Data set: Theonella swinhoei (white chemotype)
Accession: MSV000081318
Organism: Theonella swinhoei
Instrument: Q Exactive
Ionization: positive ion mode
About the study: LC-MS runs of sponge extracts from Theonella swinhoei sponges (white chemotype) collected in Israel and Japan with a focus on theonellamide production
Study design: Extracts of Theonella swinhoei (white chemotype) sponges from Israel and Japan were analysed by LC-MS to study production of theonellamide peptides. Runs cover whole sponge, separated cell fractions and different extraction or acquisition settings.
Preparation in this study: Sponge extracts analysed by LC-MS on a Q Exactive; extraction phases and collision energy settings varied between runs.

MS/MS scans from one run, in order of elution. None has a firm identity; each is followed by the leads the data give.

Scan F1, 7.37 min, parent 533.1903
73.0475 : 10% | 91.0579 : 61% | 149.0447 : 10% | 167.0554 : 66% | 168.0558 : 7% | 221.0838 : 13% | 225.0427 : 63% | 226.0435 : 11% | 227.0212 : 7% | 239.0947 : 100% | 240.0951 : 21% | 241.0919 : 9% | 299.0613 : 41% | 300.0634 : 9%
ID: Likely siloxane background ion.

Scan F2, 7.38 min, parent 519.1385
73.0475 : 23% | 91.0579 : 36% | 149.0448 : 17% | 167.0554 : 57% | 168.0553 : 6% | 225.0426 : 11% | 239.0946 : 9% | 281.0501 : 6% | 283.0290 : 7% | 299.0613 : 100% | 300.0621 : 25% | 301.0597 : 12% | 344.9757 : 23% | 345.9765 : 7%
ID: Likely siloxane background ion.

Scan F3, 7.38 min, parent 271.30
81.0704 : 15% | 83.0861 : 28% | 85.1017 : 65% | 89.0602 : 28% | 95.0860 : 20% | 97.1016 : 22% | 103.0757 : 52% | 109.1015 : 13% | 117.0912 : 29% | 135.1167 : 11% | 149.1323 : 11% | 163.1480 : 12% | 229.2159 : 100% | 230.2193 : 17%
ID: Small ions: 85.1017 C6H13+.

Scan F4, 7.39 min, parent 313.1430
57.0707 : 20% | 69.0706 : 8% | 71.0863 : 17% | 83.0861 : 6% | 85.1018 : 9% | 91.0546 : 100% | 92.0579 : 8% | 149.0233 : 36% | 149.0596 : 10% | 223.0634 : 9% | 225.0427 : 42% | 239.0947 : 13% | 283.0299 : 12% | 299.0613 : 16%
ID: Small ions: 91.0546 C7H7+, 85.1018 C6H13+, 83.0861 C6H11+, 71.0863 C5H11+, 69.0706 C5H9+, 57.0707 C4H9+. Often a marker: 91.0546 (benzyl or tropylium); isomers are possible.

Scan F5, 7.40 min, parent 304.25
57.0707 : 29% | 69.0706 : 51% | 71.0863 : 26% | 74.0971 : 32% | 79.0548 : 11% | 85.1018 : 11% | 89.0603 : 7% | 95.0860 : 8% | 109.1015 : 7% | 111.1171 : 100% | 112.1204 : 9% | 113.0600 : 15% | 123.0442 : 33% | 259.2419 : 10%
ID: Small ions: 111.1171 C8H15+, 95.0860 C7H11+, 89.0603 C4H9O2+, 85.1018 C6H13+, 79.0548 C6H7+, 74.0971 C4H12N+, 71.0863 C5H11+, 69.0706 C5H9+, 57.0707 C4H9+.

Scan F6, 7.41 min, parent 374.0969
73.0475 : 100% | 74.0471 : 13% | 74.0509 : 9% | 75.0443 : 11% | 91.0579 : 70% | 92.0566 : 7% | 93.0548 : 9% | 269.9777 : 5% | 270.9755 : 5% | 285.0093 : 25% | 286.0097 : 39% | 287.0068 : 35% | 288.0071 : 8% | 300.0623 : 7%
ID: Likely metal adduct ion.

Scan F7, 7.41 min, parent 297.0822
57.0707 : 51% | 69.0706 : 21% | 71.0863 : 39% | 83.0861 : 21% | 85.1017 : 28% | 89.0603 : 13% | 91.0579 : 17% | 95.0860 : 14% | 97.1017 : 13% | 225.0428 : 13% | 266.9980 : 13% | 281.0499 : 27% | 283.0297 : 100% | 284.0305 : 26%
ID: Small ions: 95.0860 C7H11+, 89.0603 C4H9O2+, 85.1017 C6H13+, 83.0861 C6H11+, 71.0863 C5H11+, 69.0706 C5H9+, 57.0707 C4H9+.

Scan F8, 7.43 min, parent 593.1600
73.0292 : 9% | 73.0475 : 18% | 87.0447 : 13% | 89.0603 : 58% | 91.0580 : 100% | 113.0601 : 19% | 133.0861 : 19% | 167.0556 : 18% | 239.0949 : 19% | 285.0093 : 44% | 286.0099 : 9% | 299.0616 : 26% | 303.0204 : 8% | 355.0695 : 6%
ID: Small ions: 133.0861 C6H13O3+, 113.0601 C6H9O2+, 89.0603 C4H9O2+, 87.0447 C4H7O2+, 73.0292 C3H5O2+. Often a marker: 133.0861 (polyethylene glycol unit), 89.0603 (polyethylene glycol unit); isomers are possible.

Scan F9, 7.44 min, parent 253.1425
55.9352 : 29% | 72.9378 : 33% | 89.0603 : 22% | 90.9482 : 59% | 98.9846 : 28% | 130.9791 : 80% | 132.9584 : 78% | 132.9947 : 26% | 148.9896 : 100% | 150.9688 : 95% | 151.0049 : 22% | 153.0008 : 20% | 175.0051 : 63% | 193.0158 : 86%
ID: Small ions: 89.0603 C4H9O2+. Often a marker: 89.0603 (polyethylene glycol unit); isomers are possible.

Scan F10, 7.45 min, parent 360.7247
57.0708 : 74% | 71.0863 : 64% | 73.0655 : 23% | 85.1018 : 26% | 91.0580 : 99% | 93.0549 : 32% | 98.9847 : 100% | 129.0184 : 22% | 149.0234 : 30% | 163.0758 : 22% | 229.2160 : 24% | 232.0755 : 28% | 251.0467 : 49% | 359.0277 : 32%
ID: Small ions: 93.0549 C3H9O3+, 85.1018 C6H13+, 73.0655 C4H9O+, 71.0863 C5H11+.

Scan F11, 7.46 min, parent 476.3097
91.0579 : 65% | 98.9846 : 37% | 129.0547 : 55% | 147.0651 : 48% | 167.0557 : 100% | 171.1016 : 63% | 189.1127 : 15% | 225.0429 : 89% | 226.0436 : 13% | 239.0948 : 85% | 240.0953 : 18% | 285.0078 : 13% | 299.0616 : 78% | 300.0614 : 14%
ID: Likely siloxane background ion.

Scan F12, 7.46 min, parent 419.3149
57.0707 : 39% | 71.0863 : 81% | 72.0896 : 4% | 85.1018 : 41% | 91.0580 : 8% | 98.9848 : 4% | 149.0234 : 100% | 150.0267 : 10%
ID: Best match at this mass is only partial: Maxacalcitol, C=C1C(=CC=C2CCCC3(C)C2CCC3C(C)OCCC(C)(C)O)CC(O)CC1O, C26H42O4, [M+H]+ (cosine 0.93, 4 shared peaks). Small ions: 85.1018 C6H13+, 71.0863 C5H11+.

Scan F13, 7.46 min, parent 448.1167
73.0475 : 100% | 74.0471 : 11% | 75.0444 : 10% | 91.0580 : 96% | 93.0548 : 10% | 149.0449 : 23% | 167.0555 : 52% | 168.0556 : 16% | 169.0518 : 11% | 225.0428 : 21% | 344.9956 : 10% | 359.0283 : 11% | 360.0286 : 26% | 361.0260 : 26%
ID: Small ions: 169.0518 C9H5N4+, 93.0548 C3H9O3+, 75.0444 C3H7O2+.

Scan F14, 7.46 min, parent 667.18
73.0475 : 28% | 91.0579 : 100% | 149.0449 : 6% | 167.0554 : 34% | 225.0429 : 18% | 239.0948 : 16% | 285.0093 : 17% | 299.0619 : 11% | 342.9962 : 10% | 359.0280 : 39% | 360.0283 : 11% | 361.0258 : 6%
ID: Likely siloxane background ion.

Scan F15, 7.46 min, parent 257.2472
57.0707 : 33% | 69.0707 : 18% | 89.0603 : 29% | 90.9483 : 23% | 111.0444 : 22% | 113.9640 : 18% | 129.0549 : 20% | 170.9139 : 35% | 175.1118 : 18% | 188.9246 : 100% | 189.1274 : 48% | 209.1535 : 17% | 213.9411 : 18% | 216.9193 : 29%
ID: Small ions: 89.0603 C4H9O2+, 69.0707 C5H9+. Often a marker: 89.0603 (polyethylene glycol unit); isomers are possible.

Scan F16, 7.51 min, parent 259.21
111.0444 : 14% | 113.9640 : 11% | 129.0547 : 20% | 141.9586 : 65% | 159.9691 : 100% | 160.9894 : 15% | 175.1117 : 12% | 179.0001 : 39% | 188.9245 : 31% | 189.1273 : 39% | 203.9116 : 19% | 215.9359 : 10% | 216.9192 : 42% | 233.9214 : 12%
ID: No confident match or formula.

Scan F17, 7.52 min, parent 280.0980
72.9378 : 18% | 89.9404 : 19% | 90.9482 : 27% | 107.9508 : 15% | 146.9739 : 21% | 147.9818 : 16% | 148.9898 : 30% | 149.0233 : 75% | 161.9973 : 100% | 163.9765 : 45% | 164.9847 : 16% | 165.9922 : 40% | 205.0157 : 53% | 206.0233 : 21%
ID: Likely metal adduct ion.

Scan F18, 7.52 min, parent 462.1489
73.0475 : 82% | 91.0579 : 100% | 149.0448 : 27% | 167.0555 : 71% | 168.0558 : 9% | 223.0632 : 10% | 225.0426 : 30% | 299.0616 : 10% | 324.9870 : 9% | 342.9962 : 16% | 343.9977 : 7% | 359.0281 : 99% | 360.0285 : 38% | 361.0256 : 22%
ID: Likely siloxane background ion.

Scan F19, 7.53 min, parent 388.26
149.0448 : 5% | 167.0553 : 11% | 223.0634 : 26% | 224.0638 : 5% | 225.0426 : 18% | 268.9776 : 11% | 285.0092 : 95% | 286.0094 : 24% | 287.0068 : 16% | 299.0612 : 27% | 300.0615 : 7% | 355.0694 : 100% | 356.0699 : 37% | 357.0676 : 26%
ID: Likely siloxane background ion.

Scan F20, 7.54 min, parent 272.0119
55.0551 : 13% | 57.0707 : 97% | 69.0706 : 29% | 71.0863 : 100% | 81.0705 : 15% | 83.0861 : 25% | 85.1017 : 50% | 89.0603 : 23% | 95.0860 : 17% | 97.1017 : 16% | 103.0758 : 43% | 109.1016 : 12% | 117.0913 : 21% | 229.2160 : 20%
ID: Small ions: 71.0863 C5H11+, 69.0706 C5H9+, 57.0707 C4H9+.

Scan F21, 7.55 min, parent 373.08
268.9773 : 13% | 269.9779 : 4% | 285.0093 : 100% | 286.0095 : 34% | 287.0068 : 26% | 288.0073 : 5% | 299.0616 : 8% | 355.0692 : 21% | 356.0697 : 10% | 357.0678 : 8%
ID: Likely siloxane background ion.

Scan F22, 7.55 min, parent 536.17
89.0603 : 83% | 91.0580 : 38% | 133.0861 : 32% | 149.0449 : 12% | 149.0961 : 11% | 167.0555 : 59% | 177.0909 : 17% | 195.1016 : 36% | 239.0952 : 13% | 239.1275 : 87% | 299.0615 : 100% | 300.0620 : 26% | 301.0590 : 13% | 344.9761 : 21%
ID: Likely siloxane background ion. This scan alone may not settle the call.

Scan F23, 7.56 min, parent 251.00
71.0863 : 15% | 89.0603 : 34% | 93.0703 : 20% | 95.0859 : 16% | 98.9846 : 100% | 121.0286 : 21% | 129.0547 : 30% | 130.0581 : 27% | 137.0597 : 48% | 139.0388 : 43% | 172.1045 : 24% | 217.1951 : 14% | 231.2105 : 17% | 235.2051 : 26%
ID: Unknown.

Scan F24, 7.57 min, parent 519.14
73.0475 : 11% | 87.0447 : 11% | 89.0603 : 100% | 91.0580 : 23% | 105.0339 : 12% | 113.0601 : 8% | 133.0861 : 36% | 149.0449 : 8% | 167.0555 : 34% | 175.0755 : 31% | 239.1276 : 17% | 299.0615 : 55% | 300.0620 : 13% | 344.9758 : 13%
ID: Likely metal adduct ion.

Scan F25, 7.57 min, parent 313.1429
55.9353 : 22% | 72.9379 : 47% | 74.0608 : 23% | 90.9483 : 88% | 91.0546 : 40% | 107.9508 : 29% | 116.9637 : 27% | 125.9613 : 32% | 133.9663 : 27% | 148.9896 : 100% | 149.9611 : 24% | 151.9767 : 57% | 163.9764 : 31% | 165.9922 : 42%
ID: Small ions: 91.0546 C7H7+, 74.0608 C3H8NO+. Often a marker: 91.0546 (benzyl or tropylium); isomers are possible.

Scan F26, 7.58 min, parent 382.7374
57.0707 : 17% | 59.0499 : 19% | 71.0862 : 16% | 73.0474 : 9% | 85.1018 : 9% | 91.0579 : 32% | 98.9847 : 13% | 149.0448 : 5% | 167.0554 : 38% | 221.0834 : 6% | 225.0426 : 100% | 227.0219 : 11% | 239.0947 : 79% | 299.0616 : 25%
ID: Small ions: 85.1018 C6H13+, 71.0862 C5H11+, 59.0499 C3H7O+, 57.0707 C4H9+.

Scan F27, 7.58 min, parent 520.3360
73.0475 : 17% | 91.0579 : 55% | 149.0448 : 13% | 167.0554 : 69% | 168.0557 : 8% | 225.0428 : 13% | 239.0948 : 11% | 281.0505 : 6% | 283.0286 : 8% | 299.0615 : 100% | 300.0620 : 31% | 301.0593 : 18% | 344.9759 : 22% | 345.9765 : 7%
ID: Likely siloxane background ion.

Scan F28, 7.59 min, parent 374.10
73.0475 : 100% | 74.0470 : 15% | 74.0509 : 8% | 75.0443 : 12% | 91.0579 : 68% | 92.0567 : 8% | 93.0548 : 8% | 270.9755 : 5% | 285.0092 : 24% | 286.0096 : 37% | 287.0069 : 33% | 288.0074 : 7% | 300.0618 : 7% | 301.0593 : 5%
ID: Likely metal adduct ion.

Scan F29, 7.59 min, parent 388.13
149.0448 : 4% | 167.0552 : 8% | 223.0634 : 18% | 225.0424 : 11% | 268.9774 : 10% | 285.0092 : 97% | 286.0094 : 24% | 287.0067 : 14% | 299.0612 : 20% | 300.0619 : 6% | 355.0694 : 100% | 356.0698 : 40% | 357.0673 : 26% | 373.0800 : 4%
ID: Likely siloxane background ion.
